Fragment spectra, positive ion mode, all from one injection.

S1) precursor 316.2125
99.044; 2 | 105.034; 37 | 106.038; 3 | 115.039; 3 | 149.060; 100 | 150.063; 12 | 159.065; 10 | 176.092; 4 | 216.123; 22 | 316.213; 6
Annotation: Tentatively COC(=O)CCC(=O)OCCN1C(C)(C)CC(O)CC1(C)C or a related isomer (C16H29NO5, [M+H]+). This scan alone may not settle the call. Observed at 1.6 min.
Chance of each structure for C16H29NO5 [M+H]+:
  COC(=O)CCC(=O)OCCN1C(C)(C)CC(O)CC1(C)C: 33%
  C=C(CC(=O)OC)OOCCN1C(C)(C)CC(O)CC1(C)C: 6%
  COC(=O)CCC(=O)OCCN1C(C)(C)CCC(O)C1(C)C: 4%
  something else: 57%

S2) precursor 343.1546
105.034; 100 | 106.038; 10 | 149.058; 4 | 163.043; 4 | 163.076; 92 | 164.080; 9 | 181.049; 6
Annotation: Main product ions: 181.049 C9H9O4+, 163.076 C10H11O2+, 105.034 C7H5O+. [M+H]+ of C20H22O5; best candidate, uncertain: Di(propylene glycol) dibenzoate, CC(COCC(C)OC(=O)c1ccccc1)OC(=O)c1ccccc1. Observed at 1.8 min.
Chance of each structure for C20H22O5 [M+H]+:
  Di(propylene glycol) dibenzoate, CC(COCC(C)OC(=O)c1ccccc1)OC(=O)c1ccccc1: 60%
  2-(2-benzoyloxypropoxy)propyl benzoate, CC(COC(=O)c1ccccc1)OCC(C)OC(=O)c1ccccc1: 11%
  3-(3-benzoyloxypropoxy)propyl benzoate, O=C(OCCCOCCCOC(=O)c1ccccc1)c1ccccc1: 10%
  2-(1-benzoyloxypropan-2-yloxy)propyl benzoate, CC(COC(=O)c1ccccc1)OC(C)COC(=O)c1ccccc1: 9%
  something else: 10%

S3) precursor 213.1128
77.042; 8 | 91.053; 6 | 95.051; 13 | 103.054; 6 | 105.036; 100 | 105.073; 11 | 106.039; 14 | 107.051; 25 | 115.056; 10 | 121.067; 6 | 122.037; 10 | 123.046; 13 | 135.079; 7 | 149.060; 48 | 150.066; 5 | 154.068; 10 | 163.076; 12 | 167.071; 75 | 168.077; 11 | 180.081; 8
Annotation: Fragments: 167.071 C9H11O3+, 105.036 C7H5O+. C11H17O4+; most likely C11H16O4 as [M+H]+. No structure assigned. Observed at 2.5 min.
Chance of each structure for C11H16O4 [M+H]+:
  4-(3-hydroxypropyl)-2,6-dimethoxyphenol, COc1cc(CCCO)cc(OC)c1O: 11%
  2-[2-hydroxyethoxy(phenyl)methoxy]ethanol, OCCOC(OCCO)c1ccccc1: 4%
  something else: 85%

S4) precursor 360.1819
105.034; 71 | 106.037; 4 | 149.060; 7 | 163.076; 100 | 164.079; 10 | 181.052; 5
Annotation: Fragment formulas: 163.076 C10H11O2+, 149.060 C9H9O2+, 105.034 C7H5O+. [M+NH4]+ of C20H22O5; best candidate, uncertain: Di(propylene glycol) dibenzoate, CC(COCC(C)OC(=O)c1ccccc1)OC(=O)c1ccccc1. Class: Benzene and substituted derivatives. Observed at 1.7 min.
Chance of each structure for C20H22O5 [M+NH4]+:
  Di(propylene glycol) dibenzoate, CC(COCC(C)OC(=O)c1ccccc1)OC(=O)c1ccccc1: 63%
  2-(2-benzoyloxypropoxy)propyl benzoate, CC(COC(=O)c1ccccc1)OCC(C)OC(=O)c1ccccc1: 14%
  2-(1-benzoyloxypropan-2-yloxy)propyl benzoate, CC(COC(=O)c1ccccc1)OC(C)COC(=O)c1ccccc1: 6%
  3-(3-benzoyloxypropoxy)propyl benzoate, O=C(OCCCOCCCOC(=O)c1ccccc1)c1ccccc1: 4%
  something else: 13%

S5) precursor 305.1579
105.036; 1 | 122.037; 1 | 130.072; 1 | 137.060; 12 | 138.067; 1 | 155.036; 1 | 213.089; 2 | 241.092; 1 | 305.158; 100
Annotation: Likely Hexaethylene glycol, OCCOCCOCCOCCOCCOCCO (C12H26O7, [M+Na]+). This ion alone may not settle the call. Observed at 2.1 min.

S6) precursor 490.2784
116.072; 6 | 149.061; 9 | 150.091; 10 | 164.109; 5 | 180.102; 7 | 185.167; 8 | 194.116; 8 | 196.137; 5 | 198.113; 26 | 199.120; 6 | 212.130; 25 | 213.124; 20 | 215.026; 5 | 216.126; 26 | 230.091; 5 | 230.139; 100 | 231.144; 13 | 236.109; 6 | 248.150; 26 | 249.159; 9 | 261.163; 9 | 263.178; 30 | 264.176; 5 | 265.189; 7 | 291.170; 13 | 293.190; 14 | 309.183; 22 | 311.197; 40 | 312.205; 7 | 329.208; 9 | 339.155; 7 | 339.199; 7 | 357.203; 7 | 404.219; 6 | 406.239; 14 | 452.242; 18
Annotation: C22H40N3O9+; most likely C22H39N3O9 as [M+H]+. No structure assigned. This scan alone may not settle the call. Observed at 2.4 min.
Chance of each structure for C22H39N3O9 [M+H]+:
  CC(C)CC(NCC(=O)C(O)C(O)C(O)CO)C(=O)NC(C(=O)N1CCCC1C(=O)O)C(C)C (in silico): 8%
  CCC(C)C(NCC(=O)C(O)C(O)C(O)CO)C(=O)NC(C(=O)N1CCCC1C(=O)O)C(C)C (in silico): 4%
  something else: 88%

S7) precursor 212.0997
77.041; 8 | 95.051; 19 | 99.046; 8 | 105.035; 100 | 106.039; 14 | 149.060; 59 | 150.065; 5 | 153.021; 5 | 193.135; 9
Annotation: [M+H]+ of C11H14O4; best candidate, uncertain: 2-(2-Hydroxyethoxy)ethyl benzoate, O=C(OCCOCCO)c1ccccc1. The selected precursor is its M+1 isotope peak. Observed at 2.3 min.

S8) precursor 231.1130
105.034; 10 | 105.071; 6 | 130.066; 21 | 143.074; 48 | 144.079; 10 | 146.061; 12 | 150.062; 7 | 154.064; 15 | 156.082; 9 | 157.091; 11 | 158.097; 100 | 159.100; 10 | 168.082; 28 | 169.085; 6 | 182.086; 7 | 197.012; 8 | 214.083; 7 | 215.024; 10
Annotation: Assigned ions: 168.082 C12H10N+, 158.097 C11H12N+, 130.066 C9H8N+. Likely Tetrahydroharman-3-carboxylic acid, CC1NC(C(=O)O)Cc2c1[nH]c1ccccc21 (C13H14N2O2, [M+H]+). Observed at 2.4 min.
Chance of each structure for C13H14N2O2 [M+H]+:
  Tetrahydroharman-3-carboxylic acid, CC1NC(C(=O)O)Cc2c1[nH]c1ccccc21: 72%
  CC1c2c([nH]c3ccccc23)CNC1C(=O)O: 4%
  something else: 24%

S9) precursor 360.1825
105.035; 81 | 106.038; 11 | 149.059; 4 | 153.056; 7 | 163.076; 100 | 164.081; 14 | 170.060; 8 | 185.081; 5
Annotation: Main product ions: 163.076 C10H11O2+, 105.035 C7H5O+. [M+NH4]+ of C20H22O5; best candidate, uncertain: Di(propylene glycol) dibenzoate, CC(COCC(C)OC(=O)c1ccccc1)OC(=O)c1ccccc1. Observed at 2.2 min.
Chance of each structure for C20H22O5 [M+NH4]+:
  Di(propylene glycol) dibenzoate, CC(COCC(C)OC(=O)c1ccccc1)OC(=O)c1ccccc1: 62%
  2-(2-benzoyloxypropoxy)propyl benzoate, CC(COC(=O)c1ccccc1)OCC(C)OC(=O)c1ccccc1: 14%
  2-(1-benzoyloxypropan-2-yloxy)propyl benzoate, CC(COC(=O)c1ccccc1)OC(C)COC(=O)c1ccccc1: 6%
  3-(3-benzoyloxypropoxy)propyl benzoate, O=C(OCCCOCCCOC(=O)c1ccccc1)c1ccccc1: 4%
  something else: 14%

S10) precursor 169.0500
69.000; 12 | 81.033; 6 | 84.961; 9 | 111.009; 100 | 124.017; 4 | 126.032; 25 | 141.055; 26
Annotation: Peaks explained: 141.055 C7H9O3+, 111.009 C5H3O3+. [M+H]+ of C8H8O4; best candidate, uncertain: 2,6-Dimethoxyquinone, COC1=CC(=O)C=C(OC)C1=O. Observed at 1.8 min.
Chance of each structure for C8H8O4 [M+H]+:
  2,6-Dimethoxyquinone, COC1=CC(=O)C=C(OC)C1=O: 60%
  2,5-Dimethoxy-1,4-benzoquinone, COC1=CC(=O)C(OC)=CC1=O: 14%
  4,5-dimethoxycyclohexa-3,5-diene-1,2-dione, COC1=CC(=O)C(=O)C=C1OC: 5%
  3,5-dimethoxycyclohexa-3,5-diene-1,2-dione, COC1=CC(=O)C(=O)C(OC)=C1: 4%
  something else: 17%

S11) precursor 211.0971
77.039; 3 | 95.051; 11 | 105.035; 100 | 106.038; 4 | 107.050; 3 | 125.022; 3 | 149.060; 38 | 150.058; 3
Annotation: Assigned ions: 149.060 C9H9O2+, 105.035 C7H5O+, 95.051 C6H7O+. Likely 2-(2-Hydroxyethoxy)ethyl benzoate, O=C(OCCOCCO)c1ccccc1 (C11H14O4, [M+H]+). Observed at 2.0 min.
Chance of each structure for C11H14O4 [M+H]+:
  2-(2-Hydroxyethoxy)ethyl benzoate, O=C(OCCOCCO)c1ccccc1: 75%
  something else: 25%

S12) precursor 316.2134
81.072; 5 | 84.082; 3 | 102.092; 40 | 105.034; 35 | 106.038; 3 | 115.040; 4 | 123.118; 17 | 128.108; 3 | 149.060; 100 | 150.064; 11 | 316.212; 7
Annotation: C16H30NO5+; most likely C16H29NO5 as [M+H]+. No structure assigned. This scan alone may not settle the call. Observed at 2.3 min.
Chance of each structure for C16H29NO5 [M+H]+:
  COC(=O)CCC(=O)OCCN1C(C)(C)CC(O)CC1(C)C: 9%
  CC1(C)CC(OC(=O)CCCC(=O)O)CC(C)(C)N1CCO (in silico): 3%
  something else: 88%

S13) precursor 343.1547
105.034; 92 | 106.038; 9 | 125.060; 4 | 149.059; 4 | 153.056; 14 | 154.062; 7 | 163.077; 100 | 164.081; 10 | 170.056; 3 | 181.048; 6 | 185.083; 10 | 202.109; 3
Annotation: Fragments: 163.077 C10H11O2+, 105.034 C7H5O+. [M+H]+ of C20H22O5; best candidate, uncertain: Di(propylene glycol) dibenzoate, CC(COCC(C)OC(=O)c1ccccc1)OC(=O)c1ccccc1. Observed at 2.3 min.
Chance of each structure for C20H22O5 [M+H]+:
  Di(propylene glycol) dibenzoate, CC(COCC(C)OC(=O)c1ccccc1)OC(=O)c1ccccc1: 59%
  2-(2-benzoyloxypropoxy)propyl benzoate, CC(COC(=O)c1ccccc1)OCC(C)OC(=O)c1ccccc1: 11%
  3-(3-benzoyloxypropoxy)propyl benzoate, O=C(OCCCOCCCOC(=O)c1ccccc1)c1ccccc1: 10%
  2-(1-benzoyloxypropan-2-yloxy)propyl benzoate, CC(COC(=O)c1ccccc1)OC(C)COC(=O)c1ccccc1: 9%
  something else: 11%

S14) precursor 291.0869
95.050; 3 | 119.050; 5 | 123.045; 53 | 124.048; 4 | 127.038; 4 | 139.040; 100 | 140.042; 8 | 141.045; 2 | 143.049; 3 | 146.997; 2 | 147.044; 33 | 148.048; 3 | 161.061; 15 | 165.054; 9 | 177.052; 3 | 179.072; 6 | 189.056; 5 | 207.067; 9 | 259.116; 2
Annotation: Main product ions: 139.040 C7H7O3+, 123.045 C7H7O2+. Likely epicatechin, Oc1cc(O)c2c(c1)OC(c1ccc(O)c(O)c1)C(O)C2 (C15H14O6, [M+H]+). Class: Flavonoids. Observed at 1.6 min.
Chance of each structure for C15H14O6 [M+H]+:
  epicatechin, Oc1cc(O)c2c(c1)OC(c1ccc(O)c(O)c1)C(O)C2: 82%
  something else: 18%

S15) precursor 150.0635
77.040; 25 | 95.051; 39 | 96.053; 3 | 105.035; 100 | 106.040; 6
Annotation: Composition C9H9O2+; not identified further. The selected precursor is its M+1 isotope peak. Observed at 1.7 min.

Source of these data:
Sample origin: Homo sapiens
Instrument: maXis
Preparation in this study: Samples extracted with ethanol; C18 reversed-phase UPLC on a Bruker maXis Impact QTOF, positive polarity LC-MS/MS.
This injection: clinical group: healthy late preterm infant; method: C18 RP-UPLC maXis Impact positive mode; material: feces
